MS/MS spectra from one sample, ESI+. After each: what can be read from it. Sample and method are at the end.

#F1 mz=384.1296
69.0336 | 4
70.0651 | 6 (C4H8N+)
84.0808 | 3
85.0283 | 15 (C4H5O2+)
86.0965 | 3
95.0601 | 3
97.0283 | 3
110.0714 | 10
127.0388 | 3
131.1207 | 2
144.0441 | 3
148.1119 | 3
162.0550 | 100 (C9H8NO2+)
190.0496 | 21 (C10H8NO3+)
204.0655 | 3
222.0760 | 45 (C11H12NO4+)
321.3131 | 2
338.2070 | 3
Assignment: Ion C17H22NO9+, likely [M+H]+ of C17H21NO9; structure open. Eluted at 3.8 min.

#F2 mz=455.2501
60.0445 | 10 (C2H6NO+)
69.0699 | 7 (C5H9+)
70.0650 | 6 (C4H8N+)
72.0807 | 6 (C4H10N+)
82.0651 | 7 (C5H8N+)
84.0807 | 7 (C5H10N+)
86.0963 | 100 (C5H12N+)
110.0600 | 33 (C6H8NO+)
112.0755 | 4 (C6H10NO+)
114.0909 | 3
118.0863 | 7 (C5H12NO2+)
138.0547 | 18 (C7H8NO2+)
159.1131 | 5 (C7H15N2O2+)
205.1179 | 20 (C8H17N2O4+)
223.1437 | 4
251.1385 | 23 (C13H19N2O3+)
320.1603 | 4
338.1710 | 6 (C16H24N3O5+)
Assignment: Ion C21H35N4O7+, likely [M+H]+ of C21H34N4O7; structure open. Class: Carboxylic acids and derivatives. Eluted at 4.5 min.

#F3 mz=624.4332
55.0545 | 10 (C4H7+)
72.0807 | 100 (C4H10N+)
73.0469 | 13
86.0965 | 40 (C5H12N+)
112.0758 | 8 (C6H10NO+)
149.0449 | 9
167.0556 | 33
221.0845 | 10
225.0426 | 41 (C13H7NO3+•)
227.0213 | 6
239.0954 | 48
295.1035 | 14 (C12H15N4O5+)
299.0624 | 12 (C10H11N4O7+)
323.2340 | 14
369.1197 | 7
436.3167 | 12 (C24H42N3O4+)
525.3617 | 6
624.4323 | 8 (precursor)
Assignment: Ion formula probably C32H58N5O7+. Eluted at 7.4 min.
Ranked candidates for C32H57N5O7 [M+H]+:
Chrysogeamide B, CCCCCCC(C)C1CC(=O)NCC(=O)NC(C(C)C)C(=O)NC(CC(C)C)C(=O)NC(C)C(=O)NC(C(C)C)C(=O)O1: 0.20
not listed: 0.80

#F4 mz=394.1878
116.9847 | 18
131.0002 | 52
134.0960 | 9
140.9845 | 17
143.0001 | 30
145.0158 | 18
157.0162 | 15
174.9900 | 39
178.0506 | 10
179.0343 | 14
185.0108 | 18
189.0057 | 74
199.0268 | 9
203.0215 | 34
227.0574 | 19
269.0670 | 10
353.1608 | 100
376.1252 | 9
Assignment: Low-mass fragments fit 134.0960 C9H12N+. Eluted at 7.7 min.

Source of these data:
Sample origin: Mus musculus
Mass spectrometer: Q Exactive
Extract: 70% methanol
Genotype: heterozygous Baat knockout
Material: feces
Study: BAAT knockout mouse metabolome
Keywords: Mouse, bile acid, BAAT
